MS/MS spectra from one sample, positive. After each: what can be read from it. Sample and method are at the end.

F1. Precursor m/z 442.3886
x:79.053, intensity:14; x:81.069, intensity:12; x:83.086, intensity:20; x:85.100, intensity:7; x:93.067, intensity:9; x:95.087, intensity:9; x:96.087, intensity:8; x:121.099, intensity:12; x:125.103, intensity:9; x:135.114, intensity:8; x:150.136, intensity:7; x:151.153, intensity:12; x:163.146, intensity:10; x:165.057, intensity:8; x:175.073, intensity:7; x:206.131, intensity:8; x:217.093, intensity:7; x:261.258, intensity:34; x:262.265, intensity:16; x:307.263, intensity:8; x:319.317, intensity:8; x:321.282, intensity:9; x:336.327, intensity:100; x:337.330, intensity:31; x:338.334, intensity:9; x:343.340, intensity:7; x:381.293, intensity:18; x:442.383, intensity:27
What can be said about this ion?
Best ion formula, uncertain: C26H52NO4+. Retention time: 450 s.
Peaks: 336.327 C22H42NO+; 85.100 C6H13+; 83.086 C6H11+; 81.069 C6H9+

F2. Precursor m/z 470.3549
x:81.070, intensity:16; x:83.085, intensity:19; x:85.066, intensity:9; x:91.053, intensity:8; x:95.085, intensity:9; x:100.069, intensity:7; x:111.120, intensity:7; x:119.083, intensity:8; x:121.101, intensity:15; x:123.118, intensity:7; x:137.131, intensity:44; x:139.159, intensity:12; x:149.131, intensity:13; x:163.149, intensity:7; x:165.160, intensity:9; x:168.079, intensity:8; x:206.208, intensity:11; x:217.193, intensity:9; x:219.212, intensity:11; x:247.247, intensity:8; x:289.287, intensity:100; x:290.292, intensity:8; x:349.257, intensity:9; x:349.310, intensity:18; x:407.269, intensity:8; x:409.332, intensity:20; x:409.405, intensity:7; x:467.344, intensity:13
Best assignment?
Low-mass fragments fit 149.131 C11H17+, 121.101 C9H13+, 95.085 C7H11+, 85.066 C5H9O+, 83.085 C6H11+, 81.070 C6H9+. Retention time: 468 s.

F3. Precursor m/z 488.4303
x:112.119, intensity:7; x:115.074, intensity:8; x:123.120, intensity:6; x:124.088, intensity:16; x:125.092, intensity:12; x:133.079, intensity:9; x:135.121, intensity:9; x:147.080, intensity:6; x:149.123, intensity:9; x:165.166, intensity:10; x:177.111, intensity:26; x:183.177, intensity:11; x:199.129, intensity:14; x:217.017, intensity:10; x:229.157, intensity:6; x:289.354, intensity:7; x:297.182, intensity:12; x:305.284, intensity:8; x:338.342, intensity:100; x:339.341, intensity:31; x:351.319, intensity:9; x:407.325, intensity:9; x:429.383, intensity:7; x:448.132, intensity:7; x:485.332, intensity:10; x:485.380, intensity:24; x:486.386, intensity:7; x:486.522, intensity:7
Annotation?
Best ion formula, uncertain: C28H58NO5+. Retention time: 479 s.
Peaks: 338.342 C22H44NO+; 229.157 C16H21O+; 147.080 C10H11O+

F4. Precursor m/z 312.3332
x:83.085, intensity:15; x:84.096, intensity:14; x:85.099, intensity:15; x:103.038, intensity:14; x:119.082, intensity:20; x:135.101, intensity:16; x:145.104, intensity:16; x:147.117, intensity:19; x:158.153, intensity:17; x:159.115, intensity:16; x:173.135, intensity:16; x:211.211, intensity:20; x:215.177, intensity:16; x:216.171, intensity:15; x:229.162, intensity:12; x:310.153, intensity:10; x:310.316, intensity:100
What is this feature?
Low-mass fragments fit 103.038 C4H7O3+, 83.085 C6H11+. Retention time: 484 s.

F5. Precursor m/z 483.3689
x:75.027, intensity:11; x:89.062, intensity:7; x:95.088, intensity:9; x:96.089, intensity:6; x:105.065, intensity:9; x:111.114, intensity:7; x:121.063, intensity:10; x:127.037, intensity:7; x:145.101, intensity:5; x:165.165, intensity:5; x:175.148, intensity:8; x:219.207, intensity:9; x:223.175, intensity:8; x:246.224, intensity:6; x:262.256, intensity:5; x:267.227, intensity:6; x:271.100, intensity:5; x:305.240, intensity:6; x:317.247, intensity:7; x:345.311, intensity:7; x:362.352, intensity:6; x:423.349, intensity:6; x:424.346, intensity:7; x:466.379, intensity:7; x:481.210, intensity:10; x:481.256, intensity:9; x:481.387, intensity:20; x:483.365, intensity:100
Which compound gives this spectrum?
Mass differences fit C2H4O2 to 423.349. Low-mass fragments fit 145.101 C11H13+, 105.065 C3H9N2O2+. Retention time: 503 s.

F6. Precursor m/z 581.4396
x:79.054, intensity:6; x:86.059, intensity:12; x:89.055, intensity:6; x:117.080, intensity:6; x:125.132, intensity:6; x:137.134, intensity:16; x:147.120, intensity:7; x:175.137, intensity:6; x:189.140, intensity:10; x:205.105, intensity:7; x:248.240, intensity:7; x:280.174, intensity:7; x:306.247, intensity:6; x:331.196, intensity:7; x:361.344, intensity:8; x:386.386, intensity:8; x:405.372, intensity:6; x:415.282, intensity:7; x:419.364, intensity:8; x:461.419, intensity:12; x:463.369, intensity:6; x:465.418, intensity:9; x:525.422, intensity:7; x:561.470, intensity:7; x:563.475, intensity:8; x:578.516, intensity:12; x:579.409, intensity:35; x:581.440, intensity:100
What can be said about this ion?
Low-mass fragments fit 125.132 C9H17+, 79.054 C6H7+. Retention time: 523 s.

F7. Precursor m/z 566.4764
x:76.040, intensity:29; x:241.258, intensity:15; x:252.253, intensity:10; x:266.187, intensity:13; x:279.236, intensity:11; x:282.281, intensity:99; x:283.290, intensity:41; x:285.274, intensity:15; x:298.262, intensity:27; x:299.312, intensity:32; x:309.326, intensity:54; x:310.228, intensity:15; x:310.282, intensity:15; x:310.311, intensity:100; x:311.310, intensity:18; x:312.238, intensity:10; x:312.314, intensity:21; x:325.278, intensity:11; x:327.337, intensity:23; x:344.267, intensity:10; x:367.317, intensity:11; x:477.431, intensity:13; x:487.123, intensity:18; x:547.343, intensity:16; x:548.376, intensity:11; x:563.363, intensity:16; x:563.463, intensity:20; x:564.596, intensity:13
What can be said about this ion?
Best ion formula, uncertain: C34H64NO5+. Retention time: 566 s.

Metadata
Source: Homo sapiens
Mass spectrometer: maXis
Preparation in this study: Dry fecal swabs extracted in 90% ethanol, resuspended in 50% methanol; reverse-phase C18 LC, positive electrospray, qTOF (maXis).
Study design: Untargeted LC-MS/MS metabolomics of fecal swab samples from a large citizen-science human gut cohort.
Material: feces
Clinical group: unhealthy (not otherwise specified)
Extract: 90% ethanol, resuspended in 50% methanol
Data set: AmericanGut3K dataset
Keywords: Fecal
Repository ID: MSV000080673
